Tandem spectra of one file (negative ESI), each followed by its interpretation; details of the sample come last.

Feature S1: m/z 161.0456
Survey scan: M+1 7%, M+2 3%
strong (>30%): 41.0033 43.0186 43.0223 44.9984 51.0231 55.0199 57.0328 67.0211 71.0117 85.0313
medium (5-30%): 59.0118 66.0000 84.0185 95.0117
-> Ion formula C6H9O5-; adduct and structure open. Some main peaks are unassigned, so the spectrum may be mixed. Observed at 5.6 min.

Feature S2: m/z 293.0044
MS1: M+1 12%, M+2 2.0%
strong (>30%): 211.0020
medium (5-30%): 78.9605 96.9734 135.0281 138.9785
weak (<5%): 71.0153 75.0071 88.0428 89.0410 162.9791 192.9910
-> Tentative composition C7H14Cl2N2O4P-. What was isolated is the M+2 isotope of that ion. Observed at 5.6 min.

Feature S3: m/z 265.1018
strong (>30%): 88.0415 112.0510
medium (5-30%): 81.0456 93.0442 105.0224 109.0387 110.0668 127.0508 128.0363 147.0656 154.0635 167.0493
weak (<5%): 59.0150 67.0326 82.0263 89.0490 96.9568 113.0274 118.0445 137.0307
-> By mass alone: 88.0415 C3H6NO2-, 81.0456 C4H5N2-. Formula: undetermined. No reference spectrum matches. Observed at 5.6 min.

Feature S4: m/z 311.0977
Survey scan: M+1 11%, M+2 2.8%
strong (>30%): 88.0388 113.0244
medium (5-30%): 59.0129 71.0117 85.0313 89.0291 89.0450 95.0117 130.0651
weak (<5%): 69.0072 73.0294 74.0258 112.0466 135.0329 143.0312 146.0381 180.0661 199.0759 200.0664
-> Tentative composition C11H19O10-. This scan alone may not settle the call. Observed at 5.6 min.

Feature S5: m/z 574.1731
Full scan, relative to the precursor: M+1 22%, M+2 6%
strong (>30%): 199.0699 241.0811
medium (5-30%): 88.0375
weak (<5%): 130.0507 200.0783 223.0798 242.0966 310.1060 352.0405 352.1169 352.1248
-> Ranked ion formulas (unconfirmed): C31H28NO10- (87% of fragment height); C28H32NO10S- (91% of fragment height). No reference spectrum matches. Observed at 5.6 min.

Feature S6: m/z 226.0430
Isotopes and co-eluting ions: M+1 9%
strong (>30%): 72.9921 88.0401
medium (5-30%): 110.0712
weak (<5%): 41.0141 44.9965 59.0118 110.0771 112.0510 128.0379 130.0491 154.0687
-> Tentative composition C6H7F3N3O3-. Another ion of the same compound would help confirm this. Estimated probability 0.55. Observed at 5.6 min.
Assigned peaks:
- m/z 130.0491 C3H7F3NO- (C3N2O2 lost)
- m/z 88.0401 C3H6NO2-
- m/z 72.9921 C2HO3-

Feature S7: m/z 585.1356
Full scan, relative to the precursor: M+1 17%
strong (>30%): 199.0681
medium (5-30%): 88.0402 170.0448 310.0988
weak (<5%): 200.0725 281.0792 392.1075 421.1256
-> By mass alone: 88.0402 C3H6NO2-. Ranked ion formulas (unconfirmed): C27H25N2O13- (100% of fragment height). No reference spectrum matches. Observed at 5.5 min.

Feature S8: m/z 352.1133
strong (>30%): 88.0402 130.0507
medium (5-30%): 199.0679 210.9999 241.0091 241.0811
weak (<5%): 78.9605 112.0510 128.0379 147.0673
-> By mass alone: 130.0507 C5H8NO3-, 88.0402 C3H6NO2-. Ranked ion formulas (unconfirmed): C15H18N3O7- (95% of fragment height). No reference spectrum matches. Observed at 5.6 min.

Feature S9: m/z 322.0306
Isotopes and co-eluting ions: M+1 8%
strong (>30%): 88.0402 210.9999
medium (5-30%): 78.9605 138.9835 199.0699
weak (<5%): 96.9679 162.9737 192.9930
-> By mass alone: 88.0402 C3H6NO2-. Ranked ion formulas (unconfirmed): C10H13NO9P- (78% of fragment height). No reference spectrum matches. Observed at 5.6 min.

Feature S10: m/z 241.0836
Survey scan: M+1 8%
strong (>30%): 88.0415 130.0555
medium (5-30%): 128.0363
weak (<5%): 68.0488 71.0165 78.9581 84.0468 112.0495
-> Tentative composition C8H15O8-. What was isolated is the M+2 isotope of that ion. Observed at 5.6 min.

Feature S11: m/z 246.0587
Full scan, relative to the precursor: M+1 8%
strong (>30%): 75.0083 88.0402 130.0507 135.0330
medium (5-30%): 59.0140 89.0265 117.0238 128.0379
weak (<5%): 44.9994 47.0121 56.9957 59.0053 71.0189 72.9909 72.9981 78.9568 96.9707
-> By mass alone: 130.0507 C5H8NO3-, 88.0402 C3H6NO2-, 75.0083 C2H3O3-, 59.0140 C2H3O2-. Formula: undetermined. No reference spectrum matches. Observed at 5.6 min.

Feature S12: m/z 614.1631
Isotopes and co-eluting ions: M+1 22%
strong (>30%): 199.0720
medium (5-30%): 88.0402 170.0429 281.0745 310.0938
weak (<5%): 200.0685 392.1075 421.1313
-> By mass alone: 88.0402 C3H6NO2-. Ranked ion formulas (unconfirmed): C28H28N3O13- (100% of fragment height). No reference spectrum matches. Observed at 5.5 min.

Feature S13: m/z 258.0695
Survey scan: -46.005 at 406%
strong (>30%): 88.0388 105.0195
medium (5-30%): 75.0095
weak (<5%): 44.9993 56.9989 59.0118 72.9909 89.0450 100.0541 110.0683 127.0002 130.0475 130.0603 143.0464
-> By mass alone: 105.0195 C3H5O4-, 75.0095 C2H3O3-. Formula: undetermined. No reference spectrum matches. Observed at 5.6 min.

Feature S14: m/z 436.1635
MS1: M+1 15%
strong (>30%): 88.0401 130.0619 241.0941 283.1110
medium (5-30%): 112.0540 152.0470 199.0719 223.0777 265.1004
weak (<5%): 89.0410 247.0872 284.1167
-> By mass alone: 88.0401 C3H6NO2-. Formula: undetermined. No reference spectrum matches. Observed at 5.6 min.

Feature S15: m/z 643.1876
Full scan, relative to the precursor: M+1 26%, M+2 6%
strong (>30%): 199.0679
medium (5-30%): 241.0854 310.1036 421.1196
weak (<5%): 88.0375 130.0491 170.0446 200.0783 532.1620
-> Ranked ion formulas (unconfirmed): C22H36N4O16P- (94% of fragment height). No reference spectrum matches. Observed at 5.6 min.

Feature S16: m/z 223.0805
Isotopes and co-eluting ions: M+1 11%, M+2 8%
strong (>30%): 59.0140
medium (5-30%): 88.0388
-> Ion formula C8H15O7-; adduct and structure open. This scan alone may not settle the call. Estimated probability 0.96. Observed at 5.6 min.
Chance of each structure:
- 0.17 Rhamnose, CC1OC(O)C(O)C(O)C1O as [M+CH3COO]-
- 0.04 Mannitol 1-acetate, CC(=O)OCC(O)C(O)C(O)C(O)CO as [M-H]-
- 0.79 other
Assigned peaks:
- m/z 59.0140 C2H3O2-

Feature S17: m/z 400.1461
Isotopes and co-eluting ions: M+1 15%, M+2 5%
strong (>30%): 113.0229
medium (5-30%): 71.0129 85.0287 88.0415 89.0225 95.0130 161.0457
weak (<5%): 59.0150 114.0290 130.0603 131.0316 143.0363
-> By mass alone: 88.0415 C3H6NO2-, 71.0129 C3H3O2-. Formula: undetermined. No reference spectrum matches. Observed at 5.6 min.

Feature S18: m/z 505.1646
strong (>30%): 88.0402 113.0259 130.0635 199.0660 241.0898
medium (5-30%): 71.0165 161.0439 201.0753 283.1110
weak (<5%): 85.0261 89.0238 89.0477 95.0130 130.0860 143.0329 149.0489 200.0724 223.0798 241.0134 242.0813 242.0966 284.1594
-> By mass alone: 88.0402 C3H6NO2-. Ranked ion formulas (unconfirmed): C24H29N2O8S- (94% of fragment height). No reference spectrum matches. Observed at 5.6 min.

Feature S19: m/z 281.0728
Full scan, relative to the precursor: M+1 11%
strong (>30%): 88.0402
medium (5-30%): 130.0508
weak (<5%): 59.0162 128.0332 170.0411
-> By mass alone: 88.0402 C3H6NO2-. Formula: undetermined. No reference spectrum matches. Observed at 5.5 min.

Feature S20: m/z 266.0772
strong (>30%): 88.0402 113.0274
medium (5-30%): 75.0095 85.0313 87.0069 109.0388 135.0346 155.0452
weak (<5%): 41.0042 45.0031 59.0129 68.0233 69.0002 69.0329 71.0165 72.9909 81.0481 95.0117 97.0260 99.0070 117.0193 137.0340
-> By mass alone: 88.0402 C3H6NO2-, 75.0095 C2H3O3-. Formula: undetermined. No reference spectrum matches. Observed at 5.6 min.

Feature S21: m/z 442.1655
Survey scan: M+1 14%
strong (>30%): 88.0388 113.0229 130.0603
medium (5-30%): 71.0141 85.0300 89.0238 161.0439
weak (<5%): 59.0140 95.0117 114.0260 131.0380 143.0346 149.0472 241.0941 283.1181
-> By mass alone: 89.0238 C3H5O3-, 85.0300 C4H5O2-, 71.0141 C3H3O2-. Formula: undetermined. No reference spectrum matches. Observed at 5.6 min.

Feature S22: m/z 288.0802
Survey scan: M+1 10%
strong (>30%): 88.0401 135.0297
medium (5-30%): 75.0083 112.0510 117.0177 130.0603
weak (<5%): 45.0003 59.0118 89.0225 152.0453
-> By mass alone: 88.0401 C3H6NO2-, 75.0083 C2H3O3-. Formula: undetermined. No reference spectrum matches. Observed at 5.6 min.

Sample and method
Organism or sample type: Homo sapiens
Mass spectrometer: ABI Sciex 6600 TripleTOF
Sample: strain: PLC/PRF/5 (PLC) hepatocellular carcinoma cell line; genotype: wild type; material: Cultured cells; chromatography: HILIC; ACQUITY UPLC BEH Amide (100 x 2.1mm,1.7um)
Study: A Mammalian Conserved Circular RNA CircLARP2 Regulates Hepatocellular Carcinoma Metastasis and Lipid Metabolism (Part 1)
